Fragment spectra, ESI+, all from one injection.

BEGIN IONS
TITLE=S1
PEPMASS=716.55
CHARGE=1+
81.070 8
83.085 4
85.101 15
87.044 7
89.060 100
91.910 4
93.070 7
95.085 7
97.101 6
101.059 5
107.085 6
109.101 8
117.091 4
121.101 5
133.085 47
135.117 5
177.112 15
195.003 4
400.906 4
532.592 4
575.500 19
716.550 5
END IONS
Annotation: Fragments with one fitting formula: 135.117 C10H15+, 133.085 C6H13O3+, 121.101 C9H13+, 109.101 C8H13+, 107.085 C8H11+, 101.059 C5H9O2+, 97.101 C7H13+, 95.085 C7H11+, 93.070 C7H9+, 89.060 C4H9O2+, 87.044 C4H7O2+, 85.101 C6H13+, 81.070 C6H9+. No formula scored well. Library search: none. It comes off at 11.2 min.

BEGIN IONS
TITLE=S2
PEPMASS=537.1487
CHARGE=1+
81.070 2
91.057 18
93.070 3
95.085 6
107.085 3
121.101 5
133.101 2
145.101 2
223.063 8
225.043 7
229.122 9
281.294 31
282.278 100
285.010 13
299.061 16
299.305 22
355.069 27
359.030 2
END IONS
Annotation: Likely siloxane background ion. (p = 0.95). It comes off at 11.2 min.

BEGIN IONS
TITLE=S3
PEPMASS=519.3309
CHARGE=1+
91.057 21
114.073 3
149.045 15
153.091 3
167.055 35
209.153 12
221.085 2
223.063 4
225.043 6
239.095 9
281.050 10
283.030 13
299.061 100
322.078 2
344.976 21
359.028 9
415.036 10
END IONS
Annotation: Likely siloxane background ion. (p = 0.95). It comes off at 11.2 min.

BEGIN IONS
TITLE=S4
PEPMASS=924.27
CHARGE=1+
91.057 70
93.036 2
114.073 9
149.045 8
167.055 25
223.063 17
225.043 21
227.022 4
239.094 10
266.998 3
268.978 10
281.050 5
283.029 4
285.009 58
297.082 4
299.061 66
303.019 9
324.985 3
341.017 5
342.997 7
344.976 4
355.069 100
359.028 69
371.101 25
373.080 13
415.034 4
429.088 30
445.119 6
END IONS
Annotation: Likely siloxane background ion. (p = 0.95). It comes off at 11.2 min.

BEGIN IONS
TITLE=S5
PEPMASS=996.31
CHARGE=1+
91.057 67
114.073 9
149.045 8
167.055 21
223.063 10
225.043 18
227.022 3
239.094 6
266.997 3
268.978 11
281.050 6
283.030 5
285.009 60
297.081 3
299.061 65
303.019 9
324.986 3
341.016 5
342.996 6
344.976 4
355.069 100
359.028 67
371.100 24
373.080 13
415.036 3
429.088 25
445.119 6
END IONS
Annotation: Likely siloxane background ion. (p = 0.95). It comes off at 11.1 min.

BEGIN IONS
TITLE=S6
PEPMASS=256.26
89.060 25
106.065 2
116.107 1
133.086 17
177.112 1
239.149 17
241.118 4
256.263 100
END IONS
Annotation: No formula scored well. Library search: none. It comes off at 11.2 min.

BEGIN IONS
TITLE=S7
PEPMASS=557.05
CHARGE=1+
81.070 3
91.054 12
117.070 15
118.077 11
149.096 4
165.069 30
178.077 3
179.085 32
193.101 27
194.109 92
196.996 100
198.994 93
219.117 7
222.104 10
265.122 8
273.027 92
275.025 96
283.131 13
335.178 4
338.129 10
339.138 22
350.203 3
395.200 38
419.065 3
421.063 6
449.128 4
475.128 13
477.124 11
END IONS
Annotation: Fragments with one fitting formula: 117.070 C9H9+, 91.054 C7H7+. No formula scored well. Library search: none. It comes off at 11.3 min.

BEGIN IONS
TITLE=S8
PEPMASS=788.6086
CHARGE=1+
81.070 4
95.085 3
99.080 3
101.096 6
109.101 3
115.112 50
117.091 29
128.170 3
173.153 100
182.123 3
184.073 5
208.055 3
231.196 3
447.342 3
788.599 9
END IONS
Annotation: Fragments with one fitting formula: 173.153 C10H21O2+, 117.091 C6H13O2+, 115.112 C7H15O+, 101.096 C6H13O+. No formula scored well. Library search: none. It comes off at 11.3 min.

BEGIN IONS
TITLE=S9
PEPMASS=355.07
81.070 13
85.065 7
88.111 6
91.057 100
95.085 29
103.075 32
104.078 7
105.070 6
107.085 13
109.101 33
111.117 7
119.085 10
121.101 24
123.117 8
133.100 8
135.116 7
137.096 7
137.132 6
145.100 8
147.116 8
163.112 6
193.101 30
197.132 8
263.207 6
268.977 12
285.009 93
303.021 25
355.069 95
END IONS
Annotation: Fragments with one fitting formula: 147.116 C11H15+, 145.100 C11H13+, 137.132 C10H17+, 137.096 C9H13O+, 135.116 C10H15+, 123.117 C9H15+, 121.101 C9H13+, 119.085 C9H11+, 111.117 C8H15+, 109.101 C8H13+, 107.085 C8H11+, 105.070 C8H9+, 103.075 C5H11O2+, 95.085 C7H11+, 85.065 C5H9O+, 81.070 C6H9+. No formula scored well. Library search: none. It comes off at 11.2 min.

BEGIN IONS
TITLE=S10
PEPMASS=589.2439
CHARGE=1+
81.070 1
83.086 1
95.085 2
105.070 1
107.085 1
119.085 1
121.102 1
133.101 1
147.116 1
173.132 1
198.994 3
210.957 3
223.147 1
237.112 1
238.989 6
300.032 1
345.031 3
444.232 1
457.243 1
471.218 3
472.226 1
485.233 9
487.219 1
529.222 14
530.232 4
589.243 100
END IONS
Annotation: Fragments with one fitting formula: 173.132 C13H17+, 119.085 C9H11+, 107.085 C8H11+, 105.070 C8H9+, 95.085 C7H11+, 83.086 C6H11+, 81.070 C6H9+. No formula scored well. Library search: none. It comes off at 11.3 min.

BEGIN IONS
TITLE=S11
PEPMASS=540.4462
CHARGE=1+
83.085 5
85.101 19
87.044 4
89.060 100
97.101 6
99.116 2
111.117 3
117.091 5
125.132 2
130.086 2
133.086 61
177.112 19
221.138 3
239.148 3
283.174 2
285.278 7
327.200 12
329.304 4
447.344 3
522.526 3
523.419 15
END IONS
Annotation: Fragments with one fitting formula: 133.086 C6H13O3+, 117.091 C6H13O2+, 97.101 C7H13+, 89.060 C4H9O2+, 85.101 C6H13+, 83.085 C6H11+. No formula scored well. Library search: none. It comes off at 11.3 min.

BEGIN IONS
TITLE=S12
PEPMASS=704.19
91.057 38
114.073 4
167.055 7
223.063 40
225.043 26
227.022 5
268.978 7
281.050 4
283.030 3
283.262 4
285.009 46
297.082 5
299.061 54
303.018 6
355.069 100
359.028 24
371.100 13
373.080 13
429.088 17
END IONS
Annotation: Likely siloxane background ion. (p = 0.95). It comes off at 11.3 min.

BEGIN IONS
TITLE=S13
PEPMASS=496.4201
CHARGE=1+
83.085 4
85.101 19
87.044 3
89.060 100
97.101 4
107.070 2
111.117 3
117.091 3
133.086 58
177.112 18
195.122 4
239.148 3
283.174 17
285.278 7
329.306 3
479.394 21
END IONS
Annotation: Fragments with one fitting formula: 133.086 C6H13O3+, 89.060 C4H9O2+, 85.101 C6H13+. No formula scored well. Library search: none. It comes off at 11.3 min.

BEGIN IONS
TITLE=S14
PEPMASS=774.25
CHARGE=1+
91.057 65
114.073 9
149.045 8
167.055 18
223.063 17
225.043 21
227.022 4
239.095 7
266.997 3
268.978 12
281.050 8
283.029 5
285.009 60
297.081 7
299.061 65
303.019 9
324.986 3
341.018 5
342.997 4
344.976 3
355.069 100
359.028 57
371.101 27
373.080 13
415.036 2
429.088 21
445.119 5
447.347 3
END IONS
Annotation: Likely siloxane background ion. (p = 0.95). It comes off at 11.1 min.

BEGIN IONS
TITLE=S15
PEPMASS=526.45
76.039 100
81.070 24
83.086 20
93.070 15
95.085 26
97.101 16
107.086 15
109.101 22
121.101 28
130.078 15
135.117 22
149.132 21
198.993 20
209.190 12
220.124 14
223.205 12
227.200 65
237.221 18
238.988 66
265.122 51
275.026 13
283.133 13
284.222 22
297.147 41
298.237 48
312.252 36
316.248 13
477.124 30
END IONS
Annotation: Fragments with one fitting formula: 149.132 C11H17+, 135.117 C10H15+, 121.101 C9H13+, 109.101 C8H13+, 107.086 C8H11+, 97.101 C7H13+, 95.085 C7H11+, 93.070 C7H9+, 83.086 C6H11+, 81.070 C6H9+, 76.039 C2H6NO2+. No formula scored well. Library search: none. It comes off at 11.1 min.
